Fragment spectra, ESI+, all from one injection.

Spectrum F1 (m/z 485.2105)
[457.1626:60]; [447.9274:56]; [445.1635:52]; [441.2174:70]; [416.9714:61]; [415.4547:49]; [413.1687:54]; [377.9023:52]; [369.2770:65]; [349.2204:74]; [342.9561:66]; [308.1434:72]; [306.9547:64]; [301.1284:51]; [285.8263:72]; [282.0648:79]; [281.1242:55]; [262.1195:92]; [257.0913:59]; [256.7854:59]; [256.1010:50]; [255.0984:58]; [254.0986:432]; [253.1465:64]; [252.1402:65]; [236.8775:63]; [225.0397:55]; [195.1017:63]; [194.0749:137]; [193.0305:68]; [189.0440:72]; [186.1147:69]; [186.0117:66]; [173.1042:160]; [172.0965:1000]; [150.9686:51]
Tentative formulas, best first: C26H33N2O5S+ (81% of fragment height). Retention 182 s.

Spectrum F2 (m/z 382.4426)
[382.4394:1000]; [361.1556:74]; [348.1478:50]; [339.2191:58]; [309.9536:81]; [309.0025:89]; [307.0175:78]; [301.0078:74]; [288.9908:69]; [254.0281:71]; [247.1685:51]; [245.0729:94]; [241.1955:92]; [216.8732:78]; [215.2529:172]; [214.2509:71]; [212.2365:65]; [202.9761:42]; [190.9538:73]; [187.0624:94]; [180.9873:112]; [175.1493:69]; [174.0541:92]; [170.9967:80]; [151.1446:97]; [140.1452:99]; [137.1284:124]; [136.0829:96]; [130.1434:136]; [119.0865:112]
Tentative composition C26H56N+. A better scan would help confirm this. Retention 476 s.

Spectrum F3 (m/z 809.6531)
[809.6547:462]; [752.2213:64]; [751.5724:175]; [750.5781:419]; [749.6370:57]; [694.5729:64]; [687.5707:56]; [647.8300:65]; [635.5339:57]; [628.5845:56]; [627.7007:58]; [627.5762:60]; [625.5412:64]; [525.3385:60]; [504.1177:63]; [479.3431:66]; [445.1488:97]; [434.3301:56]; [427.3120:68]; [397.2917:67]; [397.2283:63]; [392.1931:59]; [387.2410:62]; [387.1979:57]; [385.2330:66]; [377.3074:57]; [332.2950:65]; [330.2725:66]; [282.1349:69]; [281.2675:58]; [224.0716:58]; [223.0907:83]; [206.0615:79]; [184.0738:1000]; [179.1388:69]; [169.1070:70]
Likely formula C47H89N2O6P ([M+H]+, ion C47H90N2O6P+). Likely class: Sphingolipids. (p = 0.72). Retention 534 s.
Annotated peaks: 179.1388 C7H19N2O3+; 184.0738 C5H15NO4P+; 224.0716 C14H10NO2+; 332.2950 C22H38NO+; 750.5781 C44H81NO6P+ (C3H9N lost); 751.5724 C43H80N2O6P+ (C4H10 lost); 809.6547 C47H90N2O6P+ (precursor)

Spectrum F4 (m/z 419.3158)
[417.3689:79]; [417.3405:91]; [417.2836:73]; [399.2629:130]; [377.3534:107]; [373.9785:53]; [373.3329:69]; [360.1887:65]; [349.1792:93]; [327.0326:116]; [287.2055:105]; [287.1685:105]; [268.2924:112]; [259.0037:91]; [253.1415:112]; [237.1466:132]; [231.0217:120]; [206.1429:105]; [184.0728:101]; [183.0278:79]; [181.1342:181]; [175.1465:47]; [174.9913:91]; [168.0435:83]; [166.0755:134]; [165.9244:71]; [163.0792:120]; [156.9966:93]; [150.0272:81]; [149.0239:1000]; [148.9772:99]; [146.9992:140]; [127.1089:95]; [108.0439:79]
Tentative composition C26H43O4+. Retention 574 s.

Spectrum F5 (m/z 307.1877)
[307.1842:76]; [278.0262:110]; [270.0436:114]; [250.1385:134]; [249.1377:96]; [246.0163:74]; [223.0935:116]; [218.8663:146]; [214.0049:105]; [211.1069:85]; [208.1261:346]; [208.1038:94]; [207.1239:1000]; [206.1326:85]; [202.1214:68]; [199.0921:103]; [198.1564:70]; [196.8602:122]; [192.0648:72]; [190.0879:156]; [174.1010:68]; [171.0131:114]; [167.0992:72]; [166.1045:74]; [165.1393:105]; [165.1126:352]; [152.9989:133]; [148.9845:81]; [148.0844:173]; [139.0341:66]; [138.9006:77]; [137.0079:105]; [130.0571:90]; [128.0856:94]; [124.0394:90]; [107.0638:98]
Unknown. Retention 787 s.

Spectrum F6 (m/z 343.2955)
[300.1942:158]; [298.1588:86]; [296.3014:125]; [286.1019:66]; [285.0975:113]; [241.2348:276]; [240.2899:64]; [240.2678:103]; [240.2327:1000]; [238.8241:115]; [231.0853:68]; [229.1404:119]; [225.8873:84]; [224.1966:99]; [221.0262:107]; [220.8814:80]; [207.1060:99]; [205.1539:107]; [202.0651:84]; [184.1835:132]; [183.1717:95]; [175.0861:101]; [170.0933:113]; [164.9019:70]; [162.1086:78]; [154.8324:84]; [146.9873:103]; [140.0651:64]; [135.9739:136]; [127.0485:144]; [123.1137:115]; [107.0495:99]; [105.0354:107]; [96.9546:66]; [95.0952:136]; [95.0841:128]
Tentative composition C19H39N2O3+. Retention 791 s.

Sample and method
MS platform: maXis
Study design: Sputum samples from people with cystic fibrosis, healthy controls and a control group were grown in artificial media mimicking the CF lung at different pH values. The design tests how medium pH affects the metabolome of the resulting cultures. Raw sputum samples are also included.
Run details: run type: blank
Project: WinCF pH Experiments
MassIVE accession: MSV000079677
